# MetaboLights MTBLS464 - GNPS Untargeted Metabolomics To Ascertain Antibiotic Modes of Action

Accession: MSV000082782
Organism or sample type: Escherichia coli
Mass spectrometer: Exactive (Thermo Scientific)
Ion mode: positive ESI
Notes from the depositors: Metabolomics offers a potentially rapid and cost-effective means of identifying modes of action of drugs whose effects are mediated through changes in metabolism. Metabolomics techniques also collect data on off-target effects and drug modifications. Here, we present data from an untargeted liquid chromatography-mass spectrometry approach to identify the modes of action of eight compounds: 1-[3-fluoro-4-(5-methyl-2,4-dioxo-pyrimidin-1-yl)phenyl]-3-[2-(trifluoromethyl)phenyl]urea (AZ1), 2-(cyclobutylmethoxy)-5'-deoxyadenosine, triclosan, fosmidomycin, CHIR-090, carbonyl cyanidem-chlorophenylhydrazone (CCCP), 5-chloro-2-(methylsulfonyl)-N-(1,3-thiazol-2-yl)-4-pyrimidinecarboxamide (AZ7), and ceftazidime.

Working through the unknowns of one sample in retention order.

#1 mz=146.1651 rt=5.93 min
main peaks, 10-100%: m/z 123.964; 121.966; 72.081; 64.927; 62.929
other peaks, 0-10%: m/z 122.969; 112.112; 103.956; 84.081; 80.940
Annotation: The ion is C7H20N3+. Some main peaks are unassigned, so the spectrum may be mixed.

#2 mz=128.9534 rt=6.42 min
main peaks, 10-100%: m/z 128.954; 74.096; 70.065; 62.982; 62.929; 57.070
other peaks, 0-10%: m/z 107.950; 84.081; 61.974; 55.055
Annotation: Unknown.

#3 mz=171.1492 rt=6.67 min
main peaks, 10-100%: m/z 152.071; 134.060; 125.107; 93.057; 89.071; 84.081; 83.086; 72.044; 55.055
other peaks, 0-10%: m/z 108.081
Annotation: Likely formula C9H18N2O ([M+H]+, ion C9H19N2O+). (p = 0.77).
Assigned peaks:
  55.055 = C4H7+
  72.044 = C3H6NO+
  83.086 = C6H11+
  84.081 = C5H10N+
  89.071 = C3H9N2O+
  93.057 = C6H7N+•
  108.081 = C7H10N+
  125.107 = C7H13N2+

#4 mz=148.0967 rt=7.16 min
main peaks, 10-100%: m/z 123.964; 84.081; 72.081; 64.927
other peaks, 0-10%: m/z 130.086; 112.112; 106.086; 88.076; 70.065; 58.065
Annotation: The ion is C6H14NO3+. This scan alone may not settle the call. Some main peaks are unassigned, so the spectrum may be mixed.

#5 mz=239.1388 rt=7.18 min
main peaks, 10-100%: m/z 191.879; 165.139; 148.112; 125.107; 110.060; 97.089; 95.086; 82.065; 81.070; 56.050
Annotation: Tentative composition C12H19N2O3+. This scan alone may not settle the call. (p = 0.74).
Assigned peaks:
  56.050 = C3H6N+
  81.070 = C6H9+
  82.065 = C5H8N+
  95.086 = C7H11+
  110.060 = C6H8NO+
  125.107 = C7H13N2+
  148.112 = C10H14N+
  165.139 = C10H17N2+

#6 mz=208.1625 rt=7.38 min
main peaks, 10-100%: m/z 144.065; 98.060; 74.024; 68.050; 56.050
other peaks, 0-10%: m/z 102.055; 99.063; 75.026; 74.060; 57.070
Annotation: Unknown.

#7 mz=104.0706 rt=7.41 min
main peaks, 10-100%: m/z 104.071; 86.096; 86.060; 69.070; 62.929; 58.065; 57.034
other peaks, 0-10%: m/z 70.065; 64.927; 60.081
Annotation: Likely formula C4H9NO2 ([M+H]+, ion C4H10NO2+). Some main peaks are unassigned, so the spectrum may be mixed.

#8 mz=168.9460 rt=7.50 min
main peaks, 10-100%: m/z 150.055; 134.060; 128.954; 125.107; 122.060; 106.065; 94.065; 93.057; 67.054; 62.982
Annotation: No confident match or formula.

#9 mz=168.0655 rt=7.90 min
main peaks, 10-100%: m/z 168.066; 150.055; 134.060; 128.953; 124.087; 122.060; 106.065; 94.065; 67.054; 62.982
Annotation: [M+H]+ of C8H9NO3; a weak lead is Pyridoxal, Cc1ncc(CO)c(C=O)c1O or something close to it. (p = 0.60).
Assigned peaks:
  67.054 = C5H7+
  94.065 = C6H8N+
  106.065 = C7H8N+
  122.060 = C7H8NO+
  150.055 = C8H8NO2+
  168.066 = precursor
Chance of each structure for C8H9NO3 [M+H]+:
  Pyridoxal, Cc1ncc(CO)c(C=O)c1O: 0.26
  other: 0.74

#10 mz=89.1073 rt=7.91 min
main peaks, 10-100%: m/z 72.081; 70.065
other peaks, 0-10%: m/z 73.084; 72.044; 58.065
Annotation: Likely formula C4H12N2 ([M+H]+, ion C4H13N2+). (p = 0.87).
Assigned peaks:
  72.081 = C4H10N+
Chance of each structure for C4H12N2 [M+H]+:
  Putrescine, NCCCCN: 0.44
  other: 0.56

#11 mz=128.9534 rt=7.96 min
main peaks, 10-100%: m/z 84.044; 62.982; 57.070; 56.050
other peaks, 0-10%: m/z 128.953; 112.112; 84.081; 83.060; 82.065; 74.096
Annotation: No annotation.

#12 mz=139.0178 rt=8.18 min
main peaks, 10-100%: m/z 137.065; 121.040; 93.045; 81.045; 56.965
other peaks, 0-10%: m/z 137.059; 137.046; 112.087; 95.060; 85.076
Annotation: Unassigned.

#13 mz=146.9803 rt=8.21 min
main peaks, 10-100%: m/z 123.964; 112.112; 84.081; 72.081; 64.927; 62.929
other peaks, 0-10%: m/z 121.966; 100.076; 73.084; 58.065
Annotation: Unknown.

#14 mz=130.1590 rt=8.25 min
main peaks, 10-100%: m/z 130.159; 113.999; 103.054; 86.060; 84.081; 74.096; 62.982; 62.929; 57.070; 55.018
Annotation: Tentative composition C8H20N+. Some main peaks are unassigned, so the spectrum may be mixed.

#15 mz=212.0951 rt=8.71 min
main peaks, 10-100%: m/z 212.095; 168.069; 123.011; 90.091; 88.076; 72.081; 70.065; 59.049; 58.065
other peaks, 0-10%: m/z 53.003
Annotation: The ion is C7H18NO4S+. (p = 1.00).
Assigned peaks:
  53.003 = C3HO+
  58.065 = C3H8N+
  59.049 = C3H7O+
  70.065 = C4H8N+
  72.081 = C4H10N+
  88.076 = C4H10NO+
  90.091 = C4H12NO+
  123.011 = C3H7O3S+
  168.069 = C5H14NO3S+
  212.095 = precursor
Chance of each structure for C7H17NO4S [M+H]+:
  C[N+](C)(CCO)CCCS(=O)(=O)[O-]: 0.30
  other: 0.70

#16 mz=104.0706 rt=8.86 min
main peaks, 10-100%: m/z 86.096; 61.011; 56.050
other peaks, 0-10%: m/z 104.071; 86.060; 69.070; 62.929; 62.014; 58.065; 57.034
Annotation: Likely formula C4H9NO2 ([M+H]+, ion C4H10NO2+). Some main peaks are unassigned, so the spectrum may be mixed.

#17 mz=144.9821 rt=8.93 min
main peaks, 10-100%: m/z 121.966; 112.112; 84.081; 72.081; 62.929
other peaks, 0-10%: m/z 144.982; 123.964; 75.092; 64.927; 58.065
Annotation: Unassigned.

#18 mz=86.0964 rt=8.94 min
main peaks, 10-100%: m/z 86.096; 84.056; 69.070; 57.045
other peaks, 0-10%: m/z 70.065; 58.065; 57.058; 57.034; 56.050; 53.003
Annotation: Tentative composition C5H12N+. Some main peaks are unassigned, so the spectrum may be mixed.

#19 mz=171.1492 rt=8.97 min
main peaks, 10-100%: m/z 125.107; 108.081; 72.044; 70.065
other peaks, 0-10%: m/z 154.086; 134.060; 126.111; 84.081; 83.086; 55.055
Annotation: Tentative composition C9H19N2O+. The call may need more than this one scan. (p = 0.74).
Assigned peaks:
  55.055 = C4H7+
  70.065 = C4H8N+
  72.044 = C3H6NO+
  83.086 = C6H11+
  84.081 = C5H10N+
  108.081 = C7H10N+
  125.107 = C7H13N2+

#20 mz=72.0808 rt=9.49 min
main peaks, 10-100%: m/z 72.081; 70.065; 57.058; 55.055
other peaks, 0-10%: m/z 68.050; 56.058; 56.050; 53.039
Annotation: The ion is C4H10N+.

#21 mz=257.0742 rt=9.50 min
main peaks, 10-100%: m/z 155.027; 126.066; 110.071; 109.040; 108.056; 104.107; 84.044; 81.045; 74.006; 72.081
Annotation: Tentative composition C8H14N2NaO6+. Another ion of the same compound would help confirm this.

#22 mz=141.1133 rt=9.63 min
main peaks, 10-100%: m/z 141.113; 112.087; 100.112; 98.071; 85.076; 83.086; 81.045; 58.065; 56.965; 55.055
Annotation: Likely formula C6H12N4 ([M+H]+, ion C6H13N4+). (p = 0.78).
Assigned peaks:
  55.055 = C4H7+
  58.065 = C3H8N+
  81.045 = C4H5N2+
  85.076 = C4H9N2+
  98.071 = C4H8N3+
  112.087 = C5H10N3+
  141.113 = precursor
Chance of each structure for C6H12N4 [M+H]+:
  Methenamine, C1N2CN3CN1CN(C2)C3: 0.28
  1,3,5,7-tetrazatricyclo[5.1.1.13,5]decane, C1N2CN1CN1CN(C1)C2: 0.17
  1,2,3,4,5,6,7,8-octahydropyrazino[2,3-b]pyrazine, C1CNC2=C(N1)NCCN2: 0.09
  other: 0.46

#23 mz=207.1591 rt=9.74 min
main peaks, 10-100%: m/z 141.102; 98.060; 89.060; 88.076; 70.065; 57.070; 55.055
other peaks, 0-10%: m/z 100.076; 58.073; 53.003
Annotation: Small ions: 89.060 C4H9O2+, 70.065 C4H8N+, 57.070 C4H9+.

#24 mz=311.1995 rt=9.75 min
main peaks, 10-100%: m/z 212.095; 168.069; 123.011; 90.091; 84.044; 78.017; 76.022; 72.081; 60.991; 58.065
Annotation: Small ions: 90.091 C4H12NO+, 84.044 C4H6NO+, 72.081 C4H10N+, 58.065 C3H8N+.

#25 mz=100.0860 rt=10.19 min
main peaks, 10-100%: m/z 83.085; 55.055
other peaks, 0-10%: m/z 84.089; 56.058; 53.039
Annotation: Small ions: 55.055 C4H7+.

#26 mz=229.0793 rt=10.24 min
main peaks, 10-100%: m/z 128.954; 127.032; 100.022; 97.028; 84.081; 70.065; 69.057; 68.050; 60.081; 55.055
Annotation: Formula candidates: C13H13N2S+, score 0.88. The first would be C13H12N2S as [M+H]+. If C13H13N2S+: main product ions: 127.032 C5H7N2S+, 100.022 C4H6NS+, 70.065 C4H8N+, 68.050 C4H6N+, 55.055 C4H7+.

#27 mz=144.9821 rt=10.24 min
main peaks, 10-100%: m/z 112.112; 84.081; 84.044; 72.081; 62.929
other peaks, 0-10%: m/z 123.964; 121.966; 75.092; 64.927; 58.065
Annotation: No confident match or formula.

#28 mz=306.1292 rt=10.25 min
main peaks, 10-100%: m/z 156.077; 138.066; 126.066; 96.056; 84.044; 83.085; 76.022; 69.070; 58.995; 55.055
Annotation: Tentative composition C11H20N3O7+. The call may need more than this one scan. (p = 0.60).
Assigned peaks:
  55.055 = C4H7+
  69.070 = C5H9+
  83.085 = C6H11+
  84.044 = C4H6NO+
  96.056 = C4H6N3+
  126.066 = C5H8N3O+
  138.066 = C6H8N3O+
  156.077 = C6H10N3O2+

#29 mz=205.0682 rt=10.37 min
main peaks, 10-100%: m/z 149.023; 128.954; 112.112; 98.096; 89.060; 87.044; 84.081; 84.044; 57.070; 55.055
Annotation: Small ions: 89.060 C4H9O2+, 84.081 C5H10N+, 84.044 C4H6NO+, 55.055 C4H7+.

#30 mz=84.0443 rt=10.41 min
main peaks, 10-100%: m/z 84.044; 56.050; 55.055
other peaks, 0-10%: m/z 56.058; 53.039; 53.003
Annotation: Tentative composition C4H6NO+. May be an in-source fragment. Some main peaks are unassigned, so the spectrum may be mixed.
